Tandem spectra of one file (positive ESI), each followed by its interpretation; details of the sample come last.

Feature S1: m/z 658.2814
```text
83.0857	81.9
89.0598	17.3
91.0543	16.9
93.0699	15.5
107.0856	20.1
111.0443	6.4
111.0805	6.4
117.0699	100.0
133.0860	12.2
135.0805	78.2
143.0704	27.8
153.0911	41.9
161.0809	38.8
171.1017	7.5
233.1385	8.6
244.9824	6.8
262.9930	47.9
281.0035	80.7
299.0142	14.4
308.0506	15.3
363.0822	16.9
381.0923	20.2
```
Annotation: Fragments with one fitting formula: 171.1017 C9H15O3+, 161.0809 C7H13O4+, 153.0911 C9H13O2+, 143.0704 C7H11O3+, 135.0805 C9H11O+, 133.0860 C6H13O3+, 117.0699 C9H9+, 111.0805 C7H11O+, 111.0443 C6H7O2+, 107.0856 C8H11+, 93.0699 C7H9+, 91.0543 C7H7+, 89.0598 C4H9O2+, 83.0857 C6H11+. Commonly read as 91.0543 (benzyl or tropylium), 89.0598 (polyethylene glycol unit), though other structures fit. Candidate ion formulas, none certain: C25H50NNaO15P+ 0.15. It comes off at 11.1 min.

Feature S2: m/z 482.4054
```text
89.0598	100.0
133.0860	67.2
177.1123	18.4
195.1228	4.7 "C8H19O5+"
239.1493	4.6 "C10H23O6+"
283.1754	58.0 "C12H27O7+"
```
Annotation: Likely formula C25H52O7 ([M+NH4]+, ion C25H56NO7+). Class: Organooxygen compounds. It comes off at 11.1 min.
Chance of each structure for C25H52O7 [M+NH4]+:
CCCCCCCCCCCCCOCCOCCOCCOCCOCCOCCO (0.27)
CCCCCCCCCCCC(C)OCCOCCOCCOCCOCCOCCO (in silico) (0.08)
other (0.65)

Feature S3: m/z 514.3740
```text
83.0857	5.5 "C6H11+"
111.0441	2.0
121.1012	4.8 "C9H13+"
125.0599	2.7
135.1169	4.4 "C10H15+"
143.0704	7.3 "C7H11O3+"
161.0810	11.5 "C7H13O4+"
163.0965	3.8
181.1224	100.0 "C11H17O2+"
209.1020	2.5
233.1383	2.5
237.1851	48.8 "C15H25O2+"
514.3740	4.5 "precursor"
```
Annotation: Ion formula probably C28H52NO7+. It comes off at 11.1 min.

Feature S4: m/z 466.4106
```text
81.0701	15.5 "C6H9+"
83.0858	9.3 "C6H11+"
89.0599	57.8
93.0703	8.4 "C7H9+"
95.0858	13.6 "C7H11+"
97.0651	8.7 "C6H9O+"
107.0856	12.5 "C8H11+"
109.1013	11.0 "C8H13+"
119.0855	10.4 "C9H11+"
121.1015	10.1 "C9H13+"
133.0649	7.8 "C9H9O+"
133.0863	59.6
133.1013	18.1 "C10H13+"
135.1168	11.0 "C10H15+"
151.1123	10.9 "C10H15O+"
177.1123	8.0
195.1237	12.1 "C8H19O5+"
217.1599	11.9
219.1750	22.3 "C15H23O+"
239.1491	100.0 "C10H23O6+"
255.2327	11.5 "C16H31O2+"
421.3530	9.3 "C23H49O6+ (loss of C2H7N)"
```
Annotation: Likely formula C25H52O6 ([M+NH4]+, ion C25H56NO6+). It comes off at 11.2 min.
Chance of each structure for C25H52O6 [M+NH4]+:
CCCCCCCCCCCCCCCOCCOCCOCCOCCOCCO (0.21)
CCCCCCCCCCCCCC(C)OCCOCCOCCOCCOCCO (in silico) (0.04)
other (0.75)

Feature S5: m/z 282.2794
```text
81.0700	43.9 "C6H9+"
83.0856	68.6 "C6H11+"
93.0699	21.8 "C7H9+"
95.0855	53.5 "C7H11+"
97.0648	23.5 "C6H9O+"
97.1011	74.9 "C7H13+"
100.0756	27.1 "C5H10NO+"
107.0855	24.5 "C8H11+"
109.1012	33.6 "C8H13+"
111.0804	24.5 "C7H11O+"
111.1168	33.1 "C8H15+"
114.0913	28.6 "C6H12NO+"
121.1011	37.1 "C9H13+"
123.1167	14.4 "C9H15+"
125.0961	16.1 "C8H13O+"
128.1069	15.9 "C7H14NO+"
135.1167	43.6 "C10H15+"
149.1325	30.2 "C11H17+"
163.1481	17.1
247.2420	47.3 "C18H31+ (loss of H2O + NH3)"
265.2525	36.7 "C18H33O+ (loss of NH3)"
282.2791	100.0 "precursor"
```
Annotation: Tentatively the lipid FA 18:1 amide (C18H35NO, [M+H]+). It comes off at 11.2 min.

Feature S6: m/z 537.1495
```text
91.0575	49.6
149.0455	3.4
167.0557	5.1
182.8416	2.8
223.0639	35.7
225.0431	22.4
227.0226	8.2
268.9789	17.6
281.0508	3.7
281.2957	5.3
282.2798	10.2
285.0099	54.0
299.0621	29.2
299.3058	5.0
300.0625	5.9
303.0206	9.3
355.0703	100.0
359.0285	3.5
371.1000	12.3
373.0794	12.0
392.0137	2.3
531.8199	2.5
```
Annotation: Reads as siloxane background ion. It comes off at 11.3 min.

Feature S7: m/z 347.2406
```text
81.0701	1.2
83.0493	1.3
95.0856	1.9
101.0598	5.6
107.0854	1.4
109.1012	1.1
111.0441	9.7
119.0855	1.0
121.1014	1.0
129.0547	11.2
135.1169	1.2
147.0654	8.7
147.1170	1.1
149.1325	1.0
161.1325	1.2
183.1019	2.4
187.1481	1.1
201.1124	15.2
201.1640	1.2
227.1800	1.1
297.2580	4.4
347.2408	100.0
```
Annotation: Likely magnesium adduct ion: MgC18H36O3Na+. It comes off at 11.3 min.

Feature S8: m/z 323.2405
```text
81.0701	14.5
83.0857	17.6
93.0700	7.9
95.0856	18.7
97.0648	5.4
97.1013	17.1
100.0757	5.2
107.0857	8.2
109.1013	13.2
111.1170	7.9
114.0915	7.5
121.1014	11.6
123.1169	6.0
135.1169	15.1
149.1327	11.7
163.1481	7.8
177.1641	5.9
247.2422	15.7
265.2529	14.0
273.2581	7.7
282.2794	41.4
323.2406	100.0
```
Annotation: Fragments with one fitting formula: 163.1481 C12H19+, 149.1327 C11H17+, 135.1169 C10H15+, 123.1169 C9H15+, 121.1014 C9H13+, 114.0915 C6H12NO+, 111.1170 C8H15+, 109.1013 C8H13+, 107.0857 C8H11+, 100.0757 C5H10NO+, 97.1013 C7H13+, 97.0648 C6H9O+, 95.0856 C7H11+, 93.0700 C7H9+, 83.0857 C6H11+, 81.0701 C6H9+. It comes off at 11.3 min.

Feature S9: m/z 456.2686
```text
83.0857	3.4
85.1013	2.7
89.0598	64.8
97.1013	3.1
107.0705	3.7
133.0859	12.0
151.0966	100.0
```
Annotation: Fragments with one fitting formula: 151.0966 C6H15O4+, 133.0859 C6H13O3+, 89.0598 C4H9O2+. Commonly read as 89.0598 (polyethylene glycol unit), though other structures fit. It comes off at 11.3 min.

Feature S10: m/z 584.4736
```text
87.0442	5.1 "C4H7O2+"
89.0598	100.0 "C4H9O2+"
133.0860	74.6 "C6H13O3+"
177.1123	20.1 "C8H17O4+"
221.1381	2.7
283.1759	3.8
327.2028	3.4
371.2281	27.7 "C16H35O9+"
```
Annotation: [M+NH4]+ of C30H62O9; a weak lead is CCCCCCCCCCCCCCOCCOCCOCCOCCOCCOCCOCCOCCO or something close to it. Class: Organooxygen compounds. It comes off at 11.3 min.
Chance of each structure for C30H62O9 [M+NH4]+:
CCCCCCCCCCCCCCOCCOCCOCCOCCOCCOCCOCCOCCO (0.60)
other (0.40)

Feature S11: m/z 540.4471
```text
87.0441	2.8
89.0598	100.0
133.0860	78.0
177.1122	18.5
221.1381	3.1
239.1492	4.2 "C10H23O6+"
283.1747	3.9
327.2016	46.6 "C14H31O8+"
```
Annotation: [M+NH4]+ of C28H58O8; a weak lead is CCCCCCCCCCCCCCOCCOCCOCCOCCOCCOCCOCCO or something close to it. Class: Organooxygen compounds. It comes off at 11.3 min.
Chance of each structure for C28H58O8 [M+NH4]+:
CCCCCCCCCCCCCCOCCOCCOCCOCCOCCOCCOCCO (0.61)
other (0.39)

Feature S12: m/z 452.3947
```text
89.0598	100.0
107.0703	2.2
133.0860	72.0
151.0967	6.6 "C6H15O4+"
177.1122	10.3
195.1226	4.7 "C8H19O5+"
239.1491	84.0 "C10H23O6+"
```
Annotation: [M+NH4]+ of C24H50O6; probably CCCCCCCCCCCCCCOCCOCCOCCOCCOCCO or a near isomer. Class: Organooxygen compounds. It comes off at 11.4 min.
Chance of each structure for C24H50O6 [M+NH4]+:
CCCCCCCCCCCCCCOCCOCCOCCOCCOCCO (0.75)
other (0.25)

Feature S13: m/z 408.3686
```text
89.0598	79.9
107.0703	6.5 "C4H11O3+"
133.0860	45.2
151.0966	8.6 "C6H15O4+"
177.1122	8.2
195.1228	100.0 "C8H19O5+"
```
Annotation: [M+NH4]+ of C22H46O5; a weak lead is 2-[2-[2-(2-tetradecoxyethoxy)ethoxy]ethoxy]ethanol, CCCCCCCCCCCCCCOCCOCCOCCOCCO or something close to it. Class: Organooxygen compounds. It comes off at 11.4 min.
Chance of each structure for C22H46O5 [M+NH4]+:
2-[2-[2-(2-tetradecoxyethoxy)ethoxy]ethoxy]ethanol, CCCCCCCCCCCCCCOCCOCCOCCOCCO (0.64)
other (0.36)

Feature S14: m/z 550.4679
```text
81.0703	8.1 "C6H9+"
83.0858	4.7 "C6H11+"
87.0442	3.8
89.0598	4.2
95.0857	8.1 "C7H11+"
97.1014	3.9
109.1014	7.4 "C8H13+"
114.9329	3.6
115.0752	5.3 "C6H11O2+"
121.1006	4.3 "C9H13+"
145.1225	100.0 "C8H17O2+"
147.1163	4.1 "C11H15+"
149.9183	4.3
181.1226	9.3 "C11H17O2+"
189.0923	5.6
252.1645	3.8
496.2157	5.2
```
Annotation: Ion formula probably C30H64NO7+. Another ion of the same compound would help confirm this. It comes off at 11.4 min.

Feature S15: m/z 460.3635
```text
81.0700	8.4 "C6H9+"
83.0857	12.6 "C6H11+"
93.0695	7.4 "C7H9+"
95.0855	20.1 "C7H11+"
97.1012	8.1 "C7H13+"
107.0854	9.2 "C8H11+"
109.1014	11.4 "C8H13+"
111.0440	20.1 "C6H7O2+"
111.1168	9.4 "C8H15+"
115.0754	11.9 "C6H11O2+"
119.0855	23.1 "C9H11+"
121.1012	9.9 "C9H13+"
129.0547	11.4
131.1062	8.8 "C7H15O2+"
143.0708	16.7 "C7H11O3+"
161.0811	12.2 "C7H13O4+"
181.1224	72.9 "C11H17O2+"
196.0970	22.9 "C10H14NO3+"
201.1852	8.2 "C12H25O2+"
207.1598	16.0 "C10H23O4+"
237.1854	36.4 "C15H25O2+"
255.2320	100.0 "C16H31O2+"
```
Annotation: Ion formula probably C25H50NO6+. It comes off at 11.4 min.

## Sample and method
Source given for the study: environmental samples
Acquired on: Q Exactive
Preparation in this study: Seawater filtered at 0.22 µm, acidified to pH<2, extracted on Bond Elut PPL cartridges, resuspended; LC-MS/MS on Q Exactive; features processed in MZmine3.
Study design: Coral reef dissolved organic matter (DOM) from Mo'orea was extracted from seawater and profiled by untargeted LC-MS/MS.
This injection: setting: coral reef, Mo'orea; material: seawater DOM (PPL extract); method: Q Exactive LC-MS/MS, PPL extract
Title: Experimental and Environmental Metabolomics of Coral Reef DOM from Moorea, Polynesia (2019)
